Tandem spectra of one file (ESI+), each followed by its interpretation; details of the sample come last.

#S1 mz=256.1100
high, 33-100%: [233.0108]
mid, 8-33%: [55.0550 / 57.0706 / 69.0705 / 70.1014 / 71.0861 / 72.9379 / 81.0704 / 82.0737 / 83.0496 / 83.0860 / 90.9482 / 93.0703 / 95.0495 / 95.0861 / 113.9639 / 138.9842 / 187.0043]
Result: Reads as iron adduct ion (FeC10H25O2Na+). Retention 1.6 min.

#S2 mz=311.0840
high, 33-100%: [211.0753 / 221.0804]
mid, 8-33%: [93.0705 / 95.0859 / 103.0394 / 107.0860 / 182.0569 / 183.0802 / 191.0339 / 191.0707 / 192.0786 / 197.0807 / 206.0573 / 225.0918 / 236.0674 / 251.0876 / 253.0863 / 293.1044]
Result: Reads as calcium adduct ion (CaC16H17NO3+). This scan alone may not settle the call. Retention 2.1 min.

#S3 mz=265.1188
high, 33-100%: [81.0704 [C6H9+ (loss of C7H8N2O4)] / 85.0654 [C5H9O+ (loss of C8H8N2O3)] / 91.0546 [C7H7+ benzyl/tropylium] / 93.0703 [C7H9+ (piece *Cc1ccccc1)] / 95.0496 [C6H7O+ (loss of C7H10N2O3)] / 95.0860 [C7H11+ (loss of C6H6N2O4)] / 99.0445 [C5H7O2+ (loss of C8H10N2O2)] / 102.0917 [C5H12NO+ (loss of C8H5NO3)] / 105.0703 [C8H9+ (loss of C5H8N2O4)] / 107.0858 [C8H11+ (loss of C5H6N2O4)] / 109.0650 [C7H9O+ (loss of C6H8N2O3)] / 119.0858 [C9H11+ (loss of C4H6N2O4)] / 123.0807 [C8H11O+ (loss of C5H6N2O3)] / 130.0500 [C5H8NO3+ (piece *C(CCC(N)=O)C(=O)O)] / 135.0806 [C9H11O+ (loss of C4H6N2O3)] / 147.0809 [C10H11O+ (loss of C3H6N2O3)] / 205.1222 / 247.1324]
Result: [M+H]+ of C13H16N2O4, probably Phenylacetylglutamine, NC(=O)CCC(NC(=O)Cc1ccccc1)C(=O)O. Class: Carboxylic acids and derivatives. This scan alone may not settle the call. Retention 2.2 min.
Possible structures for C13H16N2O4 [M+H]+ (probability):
  72% Phenylacetylglutamine, NC(=O)CCC(NC(=O)Cc1ccccc1)C(=O)O
  3% (2-phenylacetyl) (2S)-2,5-diamino-5-oxopentanoate, NC(=O)CCC(N)C(=O)OC(=O)Cc1ccccc1
  25% other

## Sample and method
Source given for the study: chemicals
Instrument: Q Exactive Plus
Run details: material: phenylacetyl L-glutamine; time: 10080 min; setting: Metal surface; dose: 10 uM
Project: Swabbing Project Massive Documents data
